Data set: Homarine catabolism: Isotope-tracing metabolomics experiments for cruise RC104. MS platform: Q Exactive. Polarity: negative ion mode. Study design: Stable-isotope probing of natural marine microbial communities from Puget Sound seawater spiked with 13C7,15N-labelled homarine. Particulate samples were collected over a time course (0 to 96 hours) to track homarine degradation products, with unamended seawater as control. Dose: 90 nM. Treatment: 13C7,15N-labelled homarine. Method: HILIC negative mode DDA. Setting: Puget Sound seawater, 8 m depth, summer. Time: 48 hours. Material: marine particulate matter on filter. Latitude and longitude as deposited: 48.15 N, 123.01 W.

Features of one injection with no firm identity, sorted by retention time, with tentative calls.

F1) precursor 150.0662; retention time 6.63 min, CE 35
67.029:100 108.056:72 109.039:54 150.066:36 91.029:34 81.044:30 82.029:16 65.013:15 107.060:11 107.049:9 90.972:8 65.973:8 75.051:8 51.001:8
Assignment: Neutral losses: C2H2O to 108.056, HNCO to 107.060. Formula: undetermined. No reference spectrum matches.

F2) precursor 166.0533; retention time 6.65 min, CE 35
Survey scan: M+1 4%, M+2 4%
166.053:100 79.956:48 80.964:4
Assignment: Reads as inorganic or metal-containing ion. A better scan would help confirm this.

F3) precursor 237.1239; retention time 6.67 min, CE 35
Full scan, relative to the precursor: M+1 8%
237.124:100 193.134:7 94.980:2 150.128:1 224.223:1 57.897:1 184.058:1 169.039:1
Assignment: The ion is C12H17N2O3-. A better scan would help confirm this.

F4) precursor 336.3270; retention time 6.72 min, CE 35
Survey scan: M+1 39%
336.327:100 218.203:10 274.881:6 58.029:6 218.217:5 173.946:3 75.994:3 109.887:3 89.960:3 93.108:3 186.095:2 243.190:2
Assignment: Tentative composition C22H42NO-.

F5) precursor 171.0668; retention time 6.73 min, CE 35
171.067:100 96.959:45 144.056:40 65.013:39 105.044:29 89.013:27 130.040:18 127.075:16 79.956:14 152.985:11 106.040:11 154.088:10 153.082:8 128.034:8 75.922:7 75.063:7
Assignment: Neutral losses: HCN to 144.056. Formula: undetermined. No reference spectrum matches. The spectrum may be mixed.

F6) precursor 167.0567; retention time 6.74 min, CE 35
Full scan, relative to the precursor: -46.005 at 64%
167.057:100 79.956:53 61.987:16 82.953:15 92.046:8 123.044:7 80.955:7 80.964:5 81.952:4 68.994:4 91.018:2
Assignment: Reads as inorganic or metal-containing ion.

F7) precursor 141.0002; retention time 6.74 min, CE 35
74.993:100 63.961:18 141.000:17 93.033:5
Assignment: Reads as inorganic or metal-containing ion. A better scan would help confirm this.

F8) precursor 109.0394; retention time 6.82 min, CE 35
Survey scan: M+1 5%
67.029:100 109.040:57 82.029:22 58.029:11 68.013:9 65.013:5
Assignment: Neutral losses: HCN to 82.029, C2H2O to 67.029. Formula: undetermined. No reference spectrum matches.

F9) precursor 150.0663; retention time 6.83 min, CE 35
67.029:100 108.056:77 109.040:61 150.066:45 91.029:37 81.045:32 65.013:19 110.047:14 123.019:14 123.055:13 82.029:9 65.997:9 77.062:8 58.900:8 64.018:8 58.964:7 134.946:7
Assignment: Neutral losses: HCN to 123.055, C2H2O to 108.056. Formula: undetermined. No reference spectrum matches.

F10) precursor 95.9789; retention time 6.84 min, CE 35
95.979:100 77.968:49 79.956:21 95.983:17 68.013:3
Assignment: Reads as inorganic or metal-containing ion. The spectrum may be mixed.

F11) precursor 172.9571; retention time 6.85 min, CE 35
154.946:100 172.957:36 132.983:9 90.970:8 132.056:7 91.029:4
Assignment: Neutral losses: H2O to 154.946. Ranked ion formulas (unconfirmed): C7H3Cl2O- (score 0.12, explains 23%). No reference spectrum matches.

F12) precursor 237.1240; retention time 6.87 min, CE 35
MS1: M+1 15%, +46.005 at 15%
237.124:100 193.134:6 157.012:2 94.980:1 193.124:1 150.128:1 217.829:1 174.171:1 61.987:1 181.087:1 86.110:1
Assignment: Tentative composition C12H17N2O3-. A better scan would help confirm this.

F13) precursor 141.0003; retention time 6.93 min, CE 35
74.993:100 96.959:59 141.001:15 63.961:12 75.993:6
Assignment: Reads as inorganic or metal-containing ion. A better scan would help confirm this.

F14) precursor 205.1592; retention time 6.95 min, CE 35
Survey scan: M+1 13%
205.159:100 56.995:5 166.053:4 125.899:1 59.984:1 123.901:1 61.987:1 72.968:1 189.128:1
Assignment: Tentative composition C14H21O-. A better scan would help confirm this.

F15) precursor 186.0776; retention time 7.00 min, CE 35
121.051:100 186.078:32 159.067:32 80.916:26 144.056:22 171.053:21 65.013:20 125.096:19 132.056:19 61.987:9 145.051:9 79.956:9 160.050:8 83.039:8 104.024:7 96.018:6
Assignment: The ion is C9H8N5-. A better scan would help confirm this.

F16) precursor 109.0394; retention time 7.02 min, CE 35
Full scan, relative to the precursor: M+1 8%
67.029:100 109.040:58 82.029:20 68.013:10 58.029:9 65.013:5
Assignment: Neutral losses: HCN to 82.029, C2H2O to 67.029. Formula: undetermined. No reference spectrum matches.

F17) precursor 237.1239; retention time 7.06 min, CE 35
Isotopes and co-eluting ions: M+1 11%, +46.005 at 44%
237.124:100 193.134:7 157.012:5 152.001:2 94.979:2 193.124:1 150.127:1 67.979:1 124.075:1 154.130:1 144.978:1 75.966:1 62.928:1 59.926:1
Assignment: Tentative composition C12H17N2O3-. A better scan would help confirm this.

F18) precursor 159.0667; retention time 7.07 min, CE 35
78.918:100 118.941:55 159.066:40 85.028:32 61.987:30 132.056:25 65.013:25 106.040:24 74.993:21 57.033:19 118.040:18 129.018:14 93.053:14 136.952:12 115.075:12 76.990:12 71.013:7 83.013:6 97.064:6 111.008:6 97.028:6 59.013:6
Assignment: Tentative composition C7H11O4-. A better scan would help confirm this. Much of the strong signal is not assigned to this ion. The spectrum may be mixed.

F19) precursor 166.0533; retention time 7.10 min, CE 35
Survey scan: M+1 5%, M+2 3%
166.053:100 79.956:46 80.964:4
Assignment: Reads as inorganic or metal-containing ion. A better scan would help confirm this.

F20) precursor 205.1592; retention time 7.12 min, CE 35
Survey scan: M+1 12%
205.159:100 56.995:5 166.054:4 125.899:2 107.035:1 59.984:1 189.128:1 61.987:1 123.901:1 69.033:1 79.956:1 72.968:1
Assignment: Tentative composition C14H21O-. A better scan would help confirm this.

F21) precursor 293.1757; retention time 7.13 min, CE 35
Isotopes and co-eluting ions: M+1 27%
221.154:100 236.105:82[C13H16O4-•] 220.146:44[C14H20O2-•] 293.178:27[C17H25O4- (precursor)] 218.271:10 71.013:7 192.115:7 61.987:6
Assignment: The ion is C17H25O4-. Likely class: Prenol lipids. A better scan would help confirm this.

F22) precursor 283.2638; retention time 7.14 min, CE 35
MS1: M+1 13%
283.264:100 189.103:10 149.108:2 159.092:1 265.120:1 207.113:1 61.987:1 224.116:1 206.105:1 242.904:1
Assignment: The ion is C18H35O2-.
